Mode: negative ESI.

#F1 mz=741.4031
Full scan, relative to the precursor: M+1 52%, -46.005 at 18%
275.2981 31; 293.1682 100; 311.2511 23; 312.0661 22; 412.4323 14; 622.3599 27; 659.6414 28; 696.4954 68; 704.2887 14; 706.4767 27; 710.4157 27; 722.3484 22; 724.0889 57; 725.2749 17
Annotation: Ion formula probably C38H61O14-. This scan alone may not settle the call. Much of the strong signal is not assigned to this ion. RT = 87.5 min CE 35.

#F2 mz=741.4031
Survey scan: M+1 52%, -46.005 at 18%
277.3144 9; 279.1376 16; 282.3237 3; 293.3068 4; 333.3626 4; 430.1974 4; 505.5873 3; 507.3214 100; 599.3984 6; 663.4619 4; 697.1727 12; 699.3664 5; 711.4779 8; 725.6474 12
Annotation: Ion formula probably C38H61O14-. This scan alone may not settle the call. RT = 87.5 min CE 35.

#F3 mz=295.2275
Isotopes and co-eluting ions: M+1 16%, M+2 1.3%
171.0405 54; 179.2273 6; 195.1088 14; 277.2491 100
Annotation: Ion formula probably C18H31O3-. Much of the strong signal is not assigned to this ion. RT = 87.6 min CE 35.

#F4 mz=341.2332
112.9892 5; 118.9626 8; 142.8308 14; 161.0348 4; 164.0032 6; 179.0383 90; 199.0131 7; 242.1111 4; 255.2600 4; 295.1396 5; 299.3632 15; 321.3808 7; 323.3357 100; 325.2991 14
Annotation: Ion formula probably C19H33O5-. Much of the strong signal is not assigned to this ion. The spectrum may be mixed. RT = 87.6 min CE 35.

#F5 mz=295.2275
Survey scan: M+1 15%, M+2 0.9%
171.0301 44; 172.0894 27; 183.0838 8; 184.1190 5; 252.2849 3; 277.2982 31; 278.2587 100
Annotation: Ion formula probably C18H31O3-. Much of the strong signal is not assigned to this ion. RT = 87.7 min CE 35.

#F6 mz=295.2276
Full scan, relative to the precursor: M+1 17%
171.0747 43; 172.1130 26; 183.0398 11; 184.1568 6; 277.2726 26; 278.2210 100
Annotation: Ion formula probably C18H31O3-. Much of the strong signal is not assigned to this ion. RT = 87.8 min CE 35.

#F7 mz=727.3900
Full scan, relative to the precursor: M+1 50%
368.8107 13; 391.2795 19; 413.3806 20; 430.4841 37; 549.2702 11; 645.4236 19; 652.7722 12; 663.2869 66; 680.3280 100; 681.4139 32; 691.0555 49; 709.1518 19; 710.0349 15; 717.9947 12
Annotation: Ion formula probably C37H59O14-. This ion alone may not settle the call. Much of the strong signal is not assigned to this ion. RT = 87.8 min CE 35.

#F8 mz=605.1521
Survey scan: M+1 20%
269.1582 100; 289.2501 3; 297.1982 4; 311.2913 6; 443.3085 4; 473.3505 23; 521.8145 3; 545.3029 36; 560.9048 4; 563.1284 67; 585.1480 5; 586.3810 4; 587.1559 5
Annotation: The ion is C28H29O15-. This scan alone may not settle the call. Much of the strong signal is not assigned to this ion. RT = 87.9 min CE 35.

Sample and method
Listed for the study as a whole: Petroselinum crispum, blank sample
Instrument: LTQ-FT (Thermo Fisher Scientific)
Sample: organism: Petroselinum crispum; tissue: shoot; cultivar: Paramount
Title: LC-MS analysis of parsley
Repository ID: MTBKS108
